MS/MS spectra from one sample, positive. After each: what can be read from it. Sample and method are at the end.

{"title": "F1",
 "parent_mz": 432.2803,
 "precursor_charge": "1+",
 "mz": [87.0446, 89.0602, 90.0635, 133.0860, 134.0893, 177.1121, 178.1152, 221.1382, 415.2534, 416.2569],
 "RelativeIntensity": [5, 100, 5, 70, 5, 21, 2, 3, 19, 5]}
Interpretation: Likely Nonaethylene glycol, OCCOCCOCCOCCOCCOCCOCCOCCOCCO (C18H38O10, [M+NH4]+). Class: Organooxygen compounds. Retention time: 2.2 min.
Fragment ions: 87.0446 C4H7O2+ | 89.0602 C4H9O2+ | 133.0860 C6H13O3+ | 177.1121 C8H17O4+ | 415.2534 C18H39O10+
Chance of each structure for C18H38O10 [M+NH4]+: Nonaethylene glycol, OCCOCCOCCOCCOCCOCCOCCOCCOCCO, p=88% | something else, p=12%

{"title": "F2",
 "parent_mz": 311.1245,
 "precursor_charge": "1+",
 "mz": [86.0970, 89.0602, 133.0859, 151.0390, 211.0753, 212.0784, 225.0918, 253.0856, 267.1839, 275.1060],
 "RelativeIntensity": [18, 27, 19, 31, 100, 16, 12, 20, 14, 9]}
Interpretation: Fragments with one fitting formula: 89.0602 C4H9O2+, 86.0970 C5H12N+. Commonly read as 89.0602 (polyethylene glycol unit), 86.0970 (leucine or isoleucine immonium), though other structures fit. No formula scored well. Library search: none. Retention time: 2.0 min.

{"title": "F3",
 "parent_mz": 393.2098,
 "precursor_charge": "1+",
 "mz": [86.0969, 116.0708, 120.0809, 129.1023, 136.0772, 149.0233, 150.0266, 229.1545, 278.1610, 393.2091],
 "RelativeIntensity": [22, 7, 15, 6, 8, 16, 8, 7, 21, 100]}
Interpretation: Fragments with one fitting formula: 120.0809 C8H10N+, 116.0708 C5H10NO2+, 86.0969 C5H12N+. Commonly read as 120.0809 (phenylalanine immonium), 86.0969 (leucine or isoleucine immonium), though other structures fit. No formula scored well. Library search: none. Retention time: 2.1 min.

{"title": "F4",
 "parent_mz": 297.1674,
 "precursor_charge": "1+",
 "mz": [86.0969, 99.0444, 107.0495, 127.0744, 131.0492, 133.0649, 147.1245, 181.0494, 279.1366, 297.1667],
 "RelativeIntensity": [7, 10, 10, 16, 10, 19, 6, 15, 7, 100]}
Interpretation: Fragments with one fitting formula: 147.1245 C5H15N4O+, 99.0444 C5H7O2+, 86.0969 C5H12N+. Commonly read as 86.0969 (leucine or isoleucine immonium), though other structures fit. No formula scored well. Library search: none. Retention time: 2.2 min.

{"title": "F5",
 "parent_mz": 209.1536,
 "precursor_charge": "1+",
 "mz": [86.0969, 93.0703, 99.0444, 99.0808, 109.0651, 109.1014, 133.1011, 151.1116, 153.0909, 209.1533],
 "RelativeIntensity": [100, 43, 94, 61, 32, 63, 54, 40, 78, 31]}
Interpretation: Mass differences fit C4H8 to 153.0909. Fragments with one fitting formula: 133.1011 C10H13+, 109.1014 C8H13+, 109.0651 C7H9O+, 99.0808 C6H11O+, 99.0444 C5H7O2+, 93.0703 C7H9+, 86.0969 C5H12N+. Commonly read as 86.0969 (leucine or isoleucine immonium), though other structures fit. No formula scored well. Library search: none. Retention time: 2.2 min.

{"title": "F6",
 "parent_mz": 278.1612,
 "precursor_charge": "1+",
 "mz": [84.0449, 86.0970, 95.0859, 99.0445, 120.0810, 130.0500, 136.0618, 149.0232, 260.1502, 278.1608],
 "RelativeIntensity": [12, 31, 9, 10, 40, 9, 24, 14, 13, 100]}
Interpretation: Mass differences fit H2O to 260.1502. Fragments with one fitting formula: 130.0500 C5H8NO3+, 120.0810 C8H10N+, 99.0445 C5H7O2+, 95.0859 C7H11+, 86.0970 C5H12N+, 84.0449 C4H6NO+. Commonly read as 120.0810 (phenylalanine immonium), 86.0970 (leucine or isoleucine immonium), 84.0449 (glutamate or glutamine fragment), though other structures fit. No formula scored well. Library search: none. Retention time: 2.0 min.

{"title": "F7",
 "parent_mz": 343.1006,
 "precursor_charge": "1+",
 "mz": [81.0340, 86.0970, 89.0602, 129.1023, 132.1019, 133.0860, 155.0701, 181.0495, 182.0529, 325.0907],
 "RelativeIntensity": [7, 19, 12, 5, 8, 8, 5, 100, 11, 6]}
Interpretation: Fragments with one fitting formula: 89.0602 C4H9O2+, 86.0970 C5H12N+, 81.0340 C5H5O+. Commonly read as 86.0970 (leucine or isoleucine immonium), though other structures fit. Candidate ion formulas, none certain: C9H20N4O8P+ (score 0.19, explains 100%). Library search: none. Retention time: 2.1 min.

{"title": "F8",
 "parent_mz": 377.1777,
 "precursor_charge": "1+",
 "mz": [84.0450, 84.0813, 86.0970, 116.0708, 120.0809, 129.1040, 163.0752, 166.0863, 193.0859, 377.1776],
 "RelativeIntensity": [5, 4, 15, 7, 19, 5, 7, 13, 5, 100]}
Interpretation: Fragments with one fitting formula: 120.0809 C8H10N+, 116.0708 C5H10NO2+, 86.0970 C5H12N+, 84.0813 C5H10N+, 84.0450 C4H6NO+. Commonly read as 120.0809 (phenylalanine immonium), 86.0970 (leucine or isoleucine immonium), 84.0813 (lysine or pipecolate immonium), though other structures fit. No formula scored well. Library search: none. Retention time: 2.2 min.

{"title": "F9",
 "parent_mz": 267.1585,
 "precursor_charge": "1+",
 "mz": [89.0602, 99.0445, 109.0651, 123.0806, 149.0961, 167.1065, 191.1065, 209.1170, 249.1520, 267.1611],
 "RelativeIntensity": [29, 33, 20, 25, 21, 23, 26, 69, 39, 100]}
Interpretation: Fragments with one fitting formula: 123.0806 C8H11O+, 109.0651 C7H9O+, 99.0445 C5H7O2+, 89.0602 C4H9O2+. Commonly read as 89.0602 (polyethylene glycol unit), though other structures fit. No formula scored well. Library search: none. Retention time: 2.0 min.

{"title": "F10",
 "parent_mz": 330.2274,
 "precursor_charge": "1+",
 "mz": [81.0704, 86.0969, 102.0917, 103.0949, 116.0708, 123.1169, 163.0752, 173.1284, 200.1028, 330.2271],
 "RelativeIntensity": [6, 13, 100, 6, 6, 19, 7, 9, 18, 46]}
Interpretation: C17H32NO5+; most likely C17H31NO5 as [M+H]+. No structure assigned. Class: Fatty Acyls. Retention time: 2.2 min.
Fragment ions: 81.0704 C6H9+ | 86.0969 C5H12N+ | 102.0917 C5H12NO+ | 116.0708 C5H10NO2+ | 123.1169 C9H15+ | 163.0752 C10H11O2+ | 330.2271 C17H32NO5+ precursor
Chance of each structure for C17H31NO5 [M+H]+: CCOC(=O)CCC(=O)OC1CC(C)(C)N(CCO)C(C)(C)C1 (in silico), p=20% | CCOC(=O)CCC(=O)OC(C)N1C(C)(C)CC(O)CC1(C)C, p=3% | something else, p=77%

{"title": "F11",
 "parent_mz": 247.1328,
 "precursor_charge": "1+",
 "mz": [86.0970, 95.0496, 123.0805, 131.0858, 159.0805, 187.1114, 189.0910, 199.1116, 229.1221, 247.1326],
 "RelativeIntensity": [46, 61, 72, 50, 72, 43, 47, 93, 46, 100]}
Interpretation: Mass differences fit H2O to 229.1221, C2H4O2 to 187.1114. Fragments with one fitting formula: 131.0858 C10H11+, 95.0496 C6H7O+, 86.0970 C5H12N+. Commonly read as 86.0970 (leucine or isoleucine immonium), though other structures fit. No formula scored well. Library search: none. Retention time: 2.0 min.

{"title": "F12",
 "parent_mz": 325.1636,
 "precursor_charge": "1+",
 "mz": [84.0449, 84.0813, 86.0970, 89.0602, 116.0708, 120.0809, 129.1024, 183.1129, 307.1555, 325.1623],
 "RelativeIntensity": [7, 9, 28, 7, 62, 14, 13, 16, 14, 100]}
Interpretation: Fragments with one fitting formula: 120.0809 C8H10N+, 116.0708 C5H10NO2+, 89.0602 C4H9O2+, 86.0970 C5H12N+, 84.0813 C5H10N+, 84.0449 C4H6NO+. Commonly read as 120.0809 (phenylalanine immonium), 86.0970 (leucine or isoleucine immonium), though other structures fit. Candidate ion formulas, none certain: C11H26N4O5P+ (score 0.16, explains 91%). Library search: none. Retention time: 2.0 min.

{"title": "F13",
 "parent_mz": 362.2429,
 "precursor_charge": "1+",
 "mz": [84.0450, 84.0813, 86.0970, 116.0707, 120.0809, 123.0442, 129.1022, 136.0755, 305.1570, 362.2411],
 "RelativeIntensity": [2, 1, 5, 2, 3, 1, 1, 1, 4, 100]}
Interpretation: Fragments with one fitting formula: 120.0809 C8H10N+, 116.0707 C5H10NO2+, 86.0970 C5H12N+, 84.0813 C5H10N+, 84.0450 C4H6NO+. Commonly read as 120.0809 (phenylalanine immonium), 86.0970 (leucine or isoleucine immonium), 84.0813 (lysine or pipecolate immonium), though other structures fit. No formula scored well. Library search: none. Retention time: 2.0 min.

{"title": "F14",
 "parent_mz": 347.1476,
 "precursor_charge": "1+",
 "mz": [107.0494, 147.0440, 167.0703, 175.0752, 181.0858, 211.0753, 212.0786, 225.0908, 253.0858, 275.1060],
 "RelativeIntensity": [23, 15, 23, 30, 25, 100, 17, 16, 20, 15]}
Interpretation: Fragments with one fitting formula: 107.0494 C7H7O+. No formula scored well. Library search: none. Retention time: 2.1 min.

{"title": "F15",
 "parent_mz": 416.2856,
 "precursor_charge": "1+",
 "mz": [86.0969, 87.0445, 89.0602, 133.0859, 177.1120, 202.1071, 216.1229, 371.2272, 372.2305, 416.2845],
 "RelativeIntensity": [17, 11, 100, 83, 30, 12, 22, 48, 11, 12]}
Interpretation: Best ion formula, uncertain: C18H42NO9+. Class: Organooxygen compounds. Retention time: 2.0 min.
Fragment ions: 87.0445 C4H7O2+ | 89.0602 C4H9O2+ | 133.0859 C6H13O3+ | 177.1120 C8H17O4+ | 202.1071 C9H16NO4+ | 216.1229 C10H18NO4+ | 371.2272 C16H35O9+ | 416.2845 C18H42NO9+ precursor

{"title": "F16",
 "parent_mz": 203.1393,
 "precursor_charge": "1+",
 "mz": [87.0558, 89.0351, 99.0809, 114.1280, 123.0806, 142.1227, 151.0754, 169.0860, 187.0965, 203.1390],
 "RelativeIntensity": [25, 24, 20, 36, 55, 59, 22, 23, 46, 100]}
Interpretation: Best ion formula, uncertain: C9H19N2O3+. Retention time: 2.0 min.
Fragment ions: 87.0558 C3H7N2O+ | 89.0351 C2H5N2O2+ | 99.0809 C6H11O+ | 114.1280 C7H16N+ | 123.0806 C8H11O+ | 142.1227 C8H16NO+ | 203.1390 C9H19N2O3+ precursor

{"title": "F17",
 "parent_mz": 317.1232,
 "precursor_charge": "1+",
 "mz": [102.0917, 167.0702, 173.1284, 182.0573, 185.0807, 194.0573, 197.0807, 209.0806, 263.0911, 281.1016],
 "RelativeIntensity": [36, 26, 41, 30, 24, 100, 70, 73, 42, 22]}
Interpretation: Mass differences fit 2 H2O to 281.1016, 3 H2O to 263.0911, C5H8O4 to 185.0807. Fragments with one fitting formula: 102.0917 C5H12NO+. No formula scored well. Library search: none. Retention time: 1.9 min.

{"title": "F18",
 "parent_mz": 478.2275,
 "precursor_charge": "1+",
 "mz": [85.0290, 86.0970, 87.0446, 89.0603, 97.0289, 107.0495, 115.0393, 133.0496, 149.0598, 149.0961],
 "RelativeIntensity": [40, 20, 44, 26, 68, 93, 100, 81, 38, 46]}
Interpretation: [M+NH4]+ of C21H32O11; a weak lead is CC(CCc1ccc(O)cc1)OC1OC(COC2OCC(O)(CO)C2O)C(O)C(O)C1O or something close to it. Class: Fatty Acyls. Retention time: 2.2 min.
Fragment ions: 85.0290 C4H5O2+ | 87.0446 C4H7O2+ | 89.0603 C4H9O2+ | 97.0289 C5H5O2+ | 107.0495 C7H7O+ | 115.0393 C5H7O3+ | 133.0496 C5H9O4+ | 149.0598 C9H9O2+ | 149.0961 C10H13O+
Chance of each structure for C21H32O11 [M+NH4]+: CC(CCc1ccc(O)cc1)OC1OC(COC2OCC(O)(CO)C2O)C(O)C(O)C1O, p=62% | CC(CCc1ccc(O)cc1)OC1OC(COC2OC(CO)C(O)C2O)C(O)C(O)C1O, p=6% | CC(CCc1ccc(O)cc1)OC1OC(COC2OCC(O)C(O)C2O)C(O)C(O)C1O, p=3% | something else, p=29%

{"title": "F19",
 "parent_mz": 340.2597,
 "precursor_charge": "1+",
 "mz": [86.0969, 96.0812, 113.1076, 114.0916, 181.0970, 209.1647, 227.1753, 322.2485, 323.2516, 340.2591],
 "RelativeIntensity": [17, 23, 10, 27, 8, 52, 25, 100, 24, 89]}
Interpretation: [M+H]+ of C18H33N3O3; best candidate, uncertain: O=C1CCCCCNC(=O)CCCCCNC(=O)CCCCCN1. Retention time: 2.0 min.
Fragment ions: 86.0969 C5H12N+ | 96.0812 C6H10N+ | 113.1076 C6H13N2+ | 114.0916 C6H12NO+ | 181.0970 C9H13N2O2+ | 209.1647 C12H21N2O+ | 227.1753 C12H23N2O2+ | 322.2485 C18H32N3O2+ | 340.2591 C18H34N3O3+ precursor
Chance of each structure: O=C1CCCCCNC(=O)CCCCCNC(=O)CCCCCN1 as [M+H]+, p=51% | 6-[6-(6-aminohexanoylamino)hexanoylamino]hexanoic acid, NCCCCCC(=O)NCCCCCC(=O)NCCCCCC(=O)O as [M+H-H2O]+, p=4% | something else, p=45%

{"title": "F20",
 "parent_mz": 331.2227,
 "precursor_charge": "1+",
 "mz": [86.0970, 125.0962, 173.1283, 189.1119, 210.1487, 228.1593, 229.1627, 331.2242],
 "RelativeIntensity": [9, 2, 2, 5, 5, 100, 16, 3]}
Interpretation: Best ion formula, uncertain: C16H31N2O5+. The call may need more than this one scan. Retention time: 2.0 min.
Fragment ions: 86.0970 C5H12N+ | 189.1119 C9H17O4+ | 210.1487 C12H20NO2+ | 228.1593 C12H22NO3+ | 331.2242 C16H31N2O5+ precursor
Chance of each structure for C16H30N2O5 [M+H]+: NC(CCCCNC(=O)CCCCCCCCC(=O)O)C(=O)O (in silico), p=6% | NCCCCC(NC(=O)CCCCCCCCC(=O)O)C(=O)O (in silico), p=4% | something else, p=90%

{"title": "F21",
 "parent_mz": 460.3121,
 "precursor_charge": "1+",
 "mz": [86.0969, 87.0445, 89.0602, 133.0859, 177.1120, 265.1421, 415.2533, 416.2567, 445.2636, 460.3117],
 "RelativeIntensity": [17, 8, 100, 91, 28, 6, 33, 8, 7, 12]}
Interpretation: [M+NH4]+ of C20H42O10; best candidate, uncertain: PEG-10EO, CCOCCOCCOCCOCCOCCOCCOCCOCCOCCO. Class: Organooxygen compounds. Retention time: 2.1 min.
Fragment ions: 87.0445 C4H7O2+ | 89.0602 C4H9O2+ | 133.0859 C6H13O3+ | 177.1120 C8H17O4+ | 415.2533 C18H39O10+ | 460.3117 C20H46NO10+ precursor
Chance of each structure for C20H42O10 [M+NH4]+: PEG-10EO, CCOCCOCCOCCOCCOCCOCCOCCOCCOCCO, p=53% | something else, p=47%

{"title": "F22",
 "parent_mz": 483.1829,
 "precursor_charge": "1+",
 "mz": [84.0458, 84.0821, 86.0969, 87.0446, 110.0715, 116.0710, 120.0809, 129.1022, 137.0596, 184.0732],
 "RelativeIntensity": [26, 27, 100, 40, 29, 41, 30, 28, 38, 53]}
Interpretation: Fragments with one fitting formula: 120.0809 C8H10N+, 116.0710 C5H10NO2+, 87.0446 C4H7O2+, 86.0969 C5H12N+. Commonly read as 120.0809 (phenylalanine immonium), though other structures fit. No formula scored well. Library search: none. Retention time: 2.2 min.

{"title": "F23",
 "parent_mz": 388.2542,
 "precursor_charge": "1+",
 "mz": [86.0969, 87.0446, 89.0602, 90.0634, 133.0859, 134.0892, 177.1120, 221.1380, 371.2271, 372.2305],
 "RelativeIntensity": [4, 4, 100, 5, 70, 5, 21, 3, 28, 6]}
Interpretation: Likely Octaethylene glycol, OCCOCCOCCOCCOCCOCCOCCOCCO (C16H34O9, [M+NH4]+). Class: Organooxygen compounds. Retention time: 2.0 min.
Fragment ions: 89.0602 C4H9O2+ | 133.0859 C6H13O3+ | 177.1120 C8H17O4+ | 371.2271 C16H35O9+
Chance of each structure for C16H34O9 [M+NH4]+: Octaethylene glycol, OCCOCCOCCOCCOCCOCCOCCOCCO, p=90% | something else, p=10%

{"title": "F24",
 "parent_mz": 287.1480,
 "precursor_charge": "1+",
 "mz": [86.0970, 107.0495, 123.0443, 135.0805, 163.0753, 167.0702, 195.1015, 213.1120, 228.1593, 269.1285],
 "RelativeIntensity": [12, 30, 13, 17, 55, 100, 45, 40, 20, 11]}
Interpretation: Fragments with one fitting formula: 123.0443 C7H7O2+, 107.0495 C7H7O+, 86.0970 C5H12N+. No formula scored well. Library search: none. Retention time: 2.1 min.

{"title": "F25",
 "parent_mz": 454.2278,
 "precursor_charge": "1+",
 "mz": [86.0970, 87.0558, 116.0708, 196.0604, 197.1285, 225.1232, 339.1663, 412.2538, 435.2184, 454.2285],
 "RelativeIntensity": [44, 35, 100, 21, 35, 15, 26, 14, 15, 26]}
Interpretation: Fragments with one fitting formula: 116.0708 C5H10NO2+, 87.0558 C3H7N2O+, 86.0970 C5H12N+. No formula scored well. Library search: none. Retention time: 2.1 min.

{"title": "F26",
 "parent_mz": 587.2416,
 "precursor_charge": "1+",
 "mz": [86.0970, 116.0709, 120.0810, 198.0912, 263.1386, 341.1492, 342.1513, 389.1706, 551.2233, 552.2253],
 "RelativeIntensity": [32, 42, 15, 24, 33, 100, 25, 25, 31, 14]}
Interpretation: Best ion formula, uncertain: C26H39N2O13+. Retention time: 2.0 min.
Fragment ions: 86.0970 C5H12N+ | 116.0709 C5H10NO2+ | 120.0810 C8H10N+ | 198.0912 C13H12NO+ | 263.1386 C14H19N2O3+ | 389.1706 C20H25N2O6+ | 551.2233 C26H35N2O11+

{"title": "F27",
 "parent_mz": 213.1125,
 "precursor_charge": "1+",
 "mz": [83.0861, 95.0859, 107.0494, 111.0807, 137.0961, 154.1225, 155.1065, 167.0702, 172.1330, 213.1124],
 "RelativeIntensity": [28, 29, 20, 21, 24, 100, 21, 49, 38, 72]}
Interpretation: Composition C11H17O4+; not identified further. Retention time: 2.3 min.
Fragment ions: 83.0861 C6H11+ | 95.0859 C7H11+ | 107.0494 C7H7O+ | 111.0807 C7H11O+ | 137.0961 C9H13O+ | 155.1065 C9H15O2+ | 167.0702 C9H11O3+ | 213.1124 C11H17O4+ precursor
Chance of each structure for C11H16O4 [M+H]+: 8-oxo-8-prop-2-ynoxyoctanoic acid, C#CCOC(=O)CCCCCCC(=O)O, p=20% | something else, p=80%

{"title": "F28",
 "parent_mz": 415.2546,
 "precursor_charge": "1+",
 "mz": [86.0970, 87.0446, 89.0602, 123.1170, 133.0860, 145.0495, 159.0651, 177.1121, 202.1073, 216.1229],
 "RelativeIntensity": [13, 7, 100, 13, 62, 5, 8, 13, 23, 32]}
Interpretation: Fragments with one fitting formula: 123.1170 C9H15+, 89.0602 C4H9O2+, 87.0446 C4H7O2+, 86.0970 C5H12N+. Commonly read as 89.0602 (polyethylene glycol unit), though other structures fit. Candidate ion formulas, none certain: C19H35N4O6+ (score 0.14, explains 93%). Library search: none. Retention time: 2.1 min.

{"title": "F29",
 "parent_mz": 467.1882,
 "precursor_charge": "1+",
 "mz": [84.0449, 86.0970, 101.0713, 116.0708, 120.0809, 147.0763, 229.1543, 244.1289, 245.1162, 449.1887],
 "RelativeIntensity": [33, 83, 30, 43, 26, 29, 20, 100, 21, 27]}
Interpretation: Fragments with one fitting formula: 147.0763 C5H11N2O3+, 120.0809 C8H10N+, 116.0708 C5H10NO2+, 101.0713 C4H9N2O+, 86.0970 C5H12N+, 84.0449 C4H6NO+. Commonly read as 120.0809 (phenylalanine immonium), 84.0449 (glutamate or glutamine fragment), though other structures fit. Candidate ion formulas, none certain: C19H27N6O8+ (score 0.13, explains 91%). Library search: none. Retention time: 2.1 min.

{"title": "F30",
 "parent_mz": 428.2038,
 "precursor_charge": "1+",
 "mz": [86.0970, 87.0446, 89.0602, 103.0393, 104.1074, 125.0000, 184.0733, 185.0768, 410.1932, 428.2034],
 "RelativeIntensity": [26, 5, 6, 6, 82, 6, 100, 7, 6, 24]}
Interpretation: Probably LPC 9:1;O2, C17H34NO9P, as [M+H]+. Retention time: 2.2 min.
Fragment ions: 86.0970 C5H12N+ | 87.0446 C4H7O2+ | 89.0602 C4H9O2+ | 103.0393 C4H7O3+ | 104.1074 C5H14NO+ | 125.0000 C2H6O4P+ | 184.0733 C5H15NO4P+ | 410.1932 C17H33NO8P+ | 428.2034 C17H35NO9P+ precursor

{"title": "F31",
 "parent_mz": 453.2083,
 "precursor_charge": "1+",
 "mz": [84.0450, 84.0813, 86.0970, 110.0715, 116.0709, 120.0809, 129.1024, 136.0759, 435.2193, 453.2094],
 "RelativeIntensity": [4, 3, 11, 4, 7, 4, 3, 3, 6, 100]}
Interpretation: Mass differences fit C12H20O10 to 129.1024. Fragments with one fitting formula: 136.0759 C8H10NO+, 129.1024 C6H13N2O+, 120.0809 C8H10N+, 116.0709 C5H10NO2+, 86.0970 C5H12N+, 84.0813 C5H10N+, 84.0450 C4H6NO+. Commonly read as 136.0759 (tyrosine immonium), 120.0809 (phenylalanine immonium), 84.0813 (lysine or pipecolate immonium), though other structures fit. No formula scored well. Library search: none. Retention time: 2.1 min.

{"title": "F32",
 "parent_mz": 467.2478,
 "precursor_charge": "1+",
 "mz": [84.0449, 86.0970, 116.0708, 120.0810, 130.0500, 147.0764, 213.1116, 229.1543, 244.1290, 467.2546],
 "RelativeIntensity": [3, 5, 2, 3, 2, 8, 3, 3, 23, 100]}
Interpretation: Fragments with one fitting formula: 147.0764 C5H11N2O3+, 130.0500 C5H8NO3+, 120.0810 C8H10N+, 116.0708 C5H10NO2+, 86.0970 C5H12N+, 84.0449 C4H6NO+. Commonly read as 86.0970 (leucine or isoleucine immonium), though other structures fit. No formula scored well. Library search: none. Retention time: 2.1 min.

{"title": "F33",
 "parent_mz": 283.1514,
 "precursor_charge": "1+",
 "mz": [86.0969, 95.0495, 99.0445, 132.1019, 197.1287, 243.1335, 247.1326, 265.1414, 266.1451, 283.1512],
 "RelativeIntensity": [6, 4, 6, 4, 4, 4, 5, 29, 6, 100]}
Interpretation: Mass differences fit H2O to 265.1414. Fragments with one fitting formula: 99.0445 C5H7O2+, 86.0969 C5H12N+. Commonly read as 86.0969 (leucine or isoleucine immonium), though other structures fit. No formula scored well. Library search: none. Retention time: 2.0 min.

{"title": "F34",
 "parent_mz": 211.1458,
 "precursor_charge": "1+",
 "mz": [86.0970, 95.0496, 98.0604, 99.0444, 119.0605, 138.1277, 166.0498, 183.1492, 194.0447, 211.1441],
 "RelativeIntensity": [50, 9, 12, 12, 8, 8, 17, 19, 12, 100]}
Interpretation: C11H19N2O2+; most likely C11H18N2O2 as [M+H]+. No structure assigned. Retention time: 2.0 min.
Fragment ions: 86.0970 C5H12N+ | 95.0496 C6H7O+ | 98.0604 C5H8NO+ | 99.0444 C5H7O2+ | 138.1277 C9H16N+ | 183.1492 C10H19N2O+ | 211.1441 C11H19N2O2+ precursor

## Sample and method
Source given for the study: environmental samples
Acquired on: Q-Exactive
Preparation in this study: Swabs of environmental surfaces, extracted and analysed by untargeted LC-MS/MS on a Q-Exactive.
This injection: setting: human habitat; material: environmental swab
Study: MS Human Habitat Group 2
Tags: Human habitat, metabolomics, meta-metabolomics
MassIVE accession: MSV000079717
